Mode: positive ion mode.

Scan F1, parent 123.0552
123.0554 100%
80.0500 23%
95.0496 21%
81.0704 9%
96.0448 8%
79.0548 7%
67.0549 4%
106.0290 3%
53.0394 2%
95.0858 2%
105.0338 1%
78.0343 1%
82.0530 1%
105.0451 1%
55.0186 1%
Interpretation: [M+H]+ of C6H6N2O; best candidate, uncertain: Nicotinamide, NC(=O)c1cccnc1. It comes off at 1 s.

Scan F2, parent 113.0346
113.0348 100% precursor
70.0293 47% C3H4NO+ (HNCO lost)
96.0084 30% C4H2NO2+ (NH3 lost)
69.0341 10%
67.0548 7%
95.0859 5%
95.0243 5% C4H3N2O+ (H2O lost)
71.0498 3%
57.0342 3% C3H5O+ (CN2O lost)
95.0494 2%
69.0705 1%
67.0297 1%
68.0502 1%
68.0137 1%
67.0185 1%
Interpretation: [M+H]+ of C4H4N2O2; best candidate, uncertain: Uracil, O=c1cc[nH]c(=O)[nH]1. Likely class: Diazines. Confidence 0.69. It comes off at 7 s.
Structure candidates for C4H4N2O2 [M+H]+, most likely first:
  Uracil, O=c1cc[nH]c(=O)[nH]1: 69%
  something else: 31%

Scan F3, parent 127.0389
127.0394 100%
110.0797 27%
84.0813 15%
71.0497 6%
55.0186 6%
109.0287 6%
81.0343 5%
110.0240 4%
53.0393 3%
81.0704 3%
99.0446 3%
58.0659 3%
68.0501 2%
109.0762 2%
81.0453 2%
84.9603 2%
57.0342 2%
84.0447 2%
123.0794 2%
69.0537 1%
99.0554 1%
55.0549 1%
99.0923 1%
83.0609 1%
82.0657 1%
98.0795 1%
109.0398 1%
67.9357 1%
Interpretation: Precursor loses H2O to 109.0287, CO to 99.0446, CH2O2 to 81.0343, C2H2O3 to 53.0393. Small ions: 99.0446 C5H7O2+, 81.0453 C4H5N2+, 81.0343 C5H5O+, 71.0497 C4H7O+, 57.0342 C3H5O+, 55.0549 C4H7+, 55.0186 C3H3O+, 53.0393 C4H5+. No formula scored well. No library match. It comes off at 13 s.

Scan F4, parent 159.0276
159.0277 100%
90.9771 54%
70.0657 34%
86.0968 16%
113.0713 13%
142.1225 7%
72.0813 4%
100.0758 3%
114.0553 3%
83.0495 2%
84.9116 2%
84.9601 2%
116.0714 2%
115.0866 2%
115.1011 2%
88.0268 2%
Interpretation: No formula scored well. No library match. It comes off at 16 s.

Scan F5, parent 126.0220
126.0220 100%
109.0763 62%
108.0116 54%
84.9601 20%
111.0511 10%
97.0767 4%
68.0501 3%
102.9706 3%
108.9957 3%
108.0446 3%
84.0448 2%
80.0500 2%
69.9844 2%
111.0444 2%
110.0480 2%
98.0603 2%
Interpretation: [M+H]+ of C2H7NO3S: Taurine, NCCS(=O)(=O)O. It comes off at 20 s.

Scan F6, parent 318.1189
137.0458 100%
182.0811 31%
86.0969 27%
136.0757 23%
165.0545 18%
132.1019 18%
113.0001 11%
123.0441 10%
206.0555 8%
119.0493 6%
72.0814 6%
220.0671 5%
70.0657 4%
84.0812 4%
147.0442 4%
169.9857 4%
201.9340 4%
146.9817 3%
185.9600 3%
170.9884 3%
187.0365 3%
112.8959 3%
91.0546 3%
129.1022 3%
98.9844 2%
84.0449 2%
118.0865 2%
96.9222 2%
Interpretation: Small ions: 86.0969 C5H12N+, 72.0814 C4H10N+. Often a marker: 86.0969 (leucine or isoleucine immonium); isomers are possible. No formula scored well. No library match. It comes off at 21 s.

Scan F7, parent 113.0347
113.0347 100% precursor
70.0293 33% C3H4NO+ (HNCO lost)
96.0083 21% C4H2NO2+ (NH3 lost)
95.0243 3% C4H3N2O+ (H2O lost)
96.0641 1%
70.0656 1%
Interpretation: Likely Uracil, O=c1cc[nH]c(=O)[nH]1 (C4H4N2O2, [M+H]+). Likely class: Diazines. Confidence 0.81. It comes off at 22 s.
Structure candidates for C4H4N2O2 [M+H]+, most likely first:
  Uracil, O=c1cc[nH]c(=O)[nH]1: 81%
  something else: 19%

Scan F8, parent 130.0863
84.0449 100% C4H6NO+ (C2H6O lost)
84.0812 27% C5H10N+ (CH2O2 lost)
130.0863 9% precursor
56.0502 4%
Interpretation: [M+H]+ of C6H11NO2; best candidate, uncertain: Pipecolic acid, O=C(O)C1CCCCN1. Likely class: Carboxylic acids and derivatives. Confidence 0.69. It comes off at 23 s.
Structure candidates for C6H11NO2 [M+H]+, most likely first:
  Pipecolic acid, O=C(O)C1CCCCN1: 69%
  something else: 31%

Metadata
Source: Golden Syrian hamster
Instrument: Q Exactive Plus
Preparation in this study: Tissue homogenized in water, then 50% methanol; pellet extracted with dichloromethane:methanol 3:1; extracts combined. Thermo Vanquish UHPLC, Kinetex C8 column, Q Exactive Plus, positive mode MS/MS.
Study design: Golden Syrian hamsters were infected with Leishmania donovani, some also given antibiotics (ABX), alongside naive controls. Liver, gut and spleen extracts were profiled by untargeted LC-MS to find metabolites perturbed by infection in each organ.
Sample metadata: method: C8 column, positive mode, Q Exactive Plus; material: gut; health: infected with Leishmania donovani; treatment: antibiotics
Dataset: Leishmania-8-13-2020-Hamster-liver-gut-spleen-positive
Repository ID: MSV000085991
